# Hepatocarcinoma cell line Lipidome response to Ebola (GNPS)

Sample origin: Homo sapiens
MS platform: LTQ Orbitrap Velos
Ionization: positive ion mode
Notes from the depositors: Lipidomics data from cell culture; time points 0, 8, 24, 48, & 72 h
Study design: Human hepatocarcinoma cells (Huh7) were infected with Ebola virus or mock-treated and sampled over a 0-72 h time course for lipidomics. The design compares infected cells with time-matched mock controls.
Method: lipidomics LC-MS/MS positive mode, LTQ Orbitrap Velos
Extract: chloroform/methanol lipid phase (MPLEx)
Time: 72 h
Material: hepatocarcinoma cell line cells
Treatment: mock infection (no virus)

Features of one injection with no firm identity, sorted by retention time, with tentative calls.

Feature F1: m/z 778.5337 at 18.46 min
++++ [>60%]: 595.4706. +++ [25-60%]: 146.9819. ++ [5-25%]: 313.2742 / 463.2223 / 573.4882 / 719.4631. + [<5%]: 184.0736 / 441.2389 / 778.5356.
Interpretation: Best ion formula, uncertain: C42H78NNaO8P+. Class: Glycerophospholipids. Estimated probability 0.51.
Peak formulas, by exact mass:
146.9819 = C2H5NaO4P+
313.2742 = C19H37O3+
463.2223 = C23H37NaO6P+
573.4882 = C37H65O4+
719.4631 = C39H69NaO8P+
778.5356 = precursor

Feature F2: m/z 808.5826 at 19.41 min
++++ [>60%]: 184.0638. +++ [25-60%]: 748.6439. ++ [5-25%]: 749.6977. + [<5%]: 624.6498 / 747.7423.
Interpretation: Best ion formula, uncertain: C46H83NO8P+.

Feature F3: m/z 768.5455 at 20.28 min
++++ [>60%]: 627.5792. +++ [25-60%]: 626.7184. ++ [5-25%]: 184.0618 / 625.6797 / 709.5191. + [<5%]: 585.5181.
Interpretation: Best ion formula, uncertain: C43H77NO8P+. The selected precursor is its M+2 isotope peak.

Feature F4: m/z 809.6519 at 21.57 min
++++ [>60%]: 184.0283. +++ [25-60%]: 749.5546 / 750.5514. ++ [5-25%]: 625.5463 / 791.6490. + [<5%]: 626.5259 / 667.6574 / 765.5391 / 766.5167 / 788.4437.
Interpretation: Best ion formula, uncertain: C47H90N2O6P+. This scan alone may not settle the call.

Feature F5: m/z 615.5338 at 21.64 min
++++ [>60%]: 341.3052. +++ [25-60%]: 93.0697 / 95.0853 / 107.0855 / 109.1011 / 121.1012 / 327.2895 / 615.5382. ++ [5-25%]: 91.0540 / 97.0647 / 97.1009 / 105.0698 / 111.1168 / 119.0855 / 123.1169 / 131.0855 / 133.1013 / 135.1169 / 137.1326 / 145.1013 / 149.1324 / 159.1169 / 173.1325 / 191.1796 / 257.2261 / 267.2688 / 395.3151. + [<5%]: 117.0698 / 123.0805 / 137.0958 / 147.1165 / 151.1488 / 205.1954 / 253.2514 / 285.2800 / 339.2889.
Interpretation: Best ion formula, uncertain: C40H71O4+. Class: Glycerolipids. Estimated probability 0.87.
Peak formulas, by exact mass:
91.0540 = C7H7+
93.0697 = C7H9+
95.0853 = C7H11+
97.0647 = C6H9O+
97.1009 = C7H13+
105.0698 = C8H9+
107.0855 = C8H11+
109.1011 = C8H13+
111.1168 = C8H15+
117.0698 = C9H9+
119.0855 = C9H11+
121.1012 = C9H13+
123.0805 = C8H11O+
123.1169 = C9H15+
131.0855 = C10H11+
133.1013 = C10H13+
135.1169 = C10H15+
137.1326 = C10H17+
145.1013 = C11H13+
149.1324 = C11H17+
159.1169 = C12H15+
173.1325 = C13H17+
191.1796 = C14H23+
205.1954 = C15H25+
257.2261 = C19H29+
267.2688 = C18H35O+
327.2895 = C20H39O3+
341.3052 = C21H41O3+
395.3151 = C24H43O4+
615.5382 = precursor

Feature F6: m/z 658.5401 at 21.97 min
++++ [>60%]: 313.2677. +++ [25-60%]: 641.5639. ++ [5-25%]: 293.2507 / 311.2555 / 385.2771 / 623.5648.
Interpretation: Ion formula C41H72NO5+; adduct and structure open. This scan alone may not settle the call. Some main peaks are unassigned, so the spectrum may be mixed.

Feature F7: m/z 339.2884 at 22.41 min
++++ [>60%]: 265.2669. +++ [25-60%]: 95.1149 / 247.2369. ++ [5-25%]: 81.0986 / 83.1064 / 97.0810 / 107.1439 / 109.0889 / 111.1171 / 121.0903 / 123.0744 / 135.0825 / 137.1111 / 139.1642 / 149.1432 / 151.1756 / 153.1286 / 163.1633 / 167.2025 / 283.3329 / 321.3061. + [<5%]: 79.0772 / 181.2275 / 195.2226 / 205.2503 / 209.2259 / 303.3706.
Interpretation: Ion formula C21H39O3+; adduct and structure open. This scan alone may not settle the call. Some main peaks are unassigned, so the spectrum may be mixed.

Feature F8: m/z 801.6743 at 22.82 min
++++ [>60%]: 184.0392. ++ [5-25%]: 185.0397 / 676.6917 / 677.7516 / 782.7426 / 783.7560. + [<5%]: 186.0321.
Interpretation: Best ion formula, uncertain: C46H92N2O6P+. The selected precursor is its M+2 isotope peak. Estimated probability 0.56.

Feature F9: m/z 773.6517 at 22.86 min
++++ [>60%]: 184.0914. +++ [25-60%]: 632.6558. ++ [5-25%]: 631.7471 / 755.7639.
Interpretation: Best ion formula, uncertain: C44H90N2O6P+. Some main peaks are unassigned, so the spectrum may be mixed.

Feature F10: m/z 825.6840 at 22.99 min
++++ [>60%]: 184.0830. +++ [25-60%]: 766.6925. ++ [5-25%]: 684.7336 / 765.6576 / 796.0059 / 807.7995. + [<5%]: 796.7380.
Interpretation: Best ion formula, uncertain: C48H94N2O6P+. This scan alone may not settle the call.

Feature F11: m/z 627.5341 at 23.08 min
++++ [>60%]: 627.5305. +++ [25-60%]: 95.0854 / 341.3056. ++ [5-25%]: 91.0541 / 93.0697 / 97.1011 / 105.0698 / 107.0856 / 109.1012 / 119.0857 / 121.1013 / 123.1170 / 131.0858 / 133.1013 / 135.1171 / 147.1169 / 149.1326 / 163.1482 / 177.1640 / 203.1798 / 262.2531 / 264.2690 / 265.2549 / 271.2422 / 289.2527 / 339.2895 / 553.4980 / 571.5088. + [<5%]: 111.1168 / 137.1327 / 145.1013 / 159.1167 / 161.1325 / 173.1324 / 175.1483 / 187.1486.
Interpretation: Formula candidates: C41H71O4+ (91% of fragment height). Under C41H71O4+: fragment formulas: 571.5088 C38H67O3+, 553.4980 C38H65O2+, 341.3056 C21H41O3+, 339.2895 C21H39O3+, 289.2527 C20H33O+, 271.2422 C20H31+, 203.1798 C15H23+, 187.1486 C14H19+, 177.1640 C13H21+, 175.1483 C13H19+, 173.1324 C13H17+, 163.1482 C12H19+, 161.1325 C12H17+, 159.1167 C12H15+, 149.1326 C11H17+, 147.1169 C11H15+, 145.1013 C11H13+, 137.1327 C10H17+, 135.1171 C10H15+, 133.1013 C10H13+, 131.0858 C10H11+, 123.1170 C9H15+, 121.1013 C9H13+, 119.0857 C9H11+, 111.1168 C8H15+, 109.1012 C8H13+, 107.0856 C8H11+, 105.0698 C8H9+, 97.1011 C7H13+, 95.0854 C7H11+, 93.0697 C7H9+, 91.0541 C7H7+.

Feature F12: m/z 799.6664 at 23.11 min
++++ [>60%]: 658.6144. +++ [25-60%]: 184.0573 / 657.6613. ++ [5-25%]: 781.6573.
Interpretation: Ion C46H92N2O6P+, likely [M+H]+ of C46H91N2O6P; structure open. This scan alone may not settle the call. Estimated probability 0.81.
Peak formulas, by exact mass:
658.6144 = C43H80NO3+
781.6573 = C46H90N2O5P+

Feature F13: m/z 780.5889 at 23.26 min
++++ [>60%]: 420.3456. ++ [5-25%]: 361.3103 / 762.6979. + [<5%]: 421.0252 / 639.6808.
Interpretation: Ion formula C45H83NO7P+; adduct and structure open. This scan alone may not settle the call. Estimated probability 0.98.
Peak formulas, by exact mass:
361.3103 = C24H41O2+
420.3456 = C26H46NO3+

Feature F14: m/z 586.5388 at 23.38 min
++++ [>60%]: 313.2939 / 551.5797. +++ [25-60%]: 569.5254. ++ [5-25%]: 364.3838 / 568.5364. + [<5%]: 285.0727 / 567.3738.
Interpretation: Ion formula C35H72NO5+; adduct and structure open. This scan alone may not settle the call. Some main peaks are unassigned, so the spectrum may be mixed.

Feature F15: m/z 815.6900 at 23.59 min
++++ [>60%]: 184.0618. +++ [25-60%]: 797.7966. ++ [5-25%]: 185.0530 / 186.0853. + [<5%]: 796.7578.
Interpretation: Tentatively the lipid SM 42:2;O2 (C47H93N2O6P, [M+H]+). The selected precursor is its M+2 isotope peak. Estimated probability 0.65.

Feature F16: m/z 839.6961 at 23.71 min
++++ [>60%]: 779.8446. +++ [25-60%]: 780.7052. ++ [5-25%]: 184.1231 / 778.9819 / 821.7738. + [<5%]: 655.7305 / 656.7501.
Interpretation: Best ion formula, uncertain: C49H96N2O6P+. This scan alone may not settle the call. Some main peaks are unassigned, so the spectrum may be mixed.
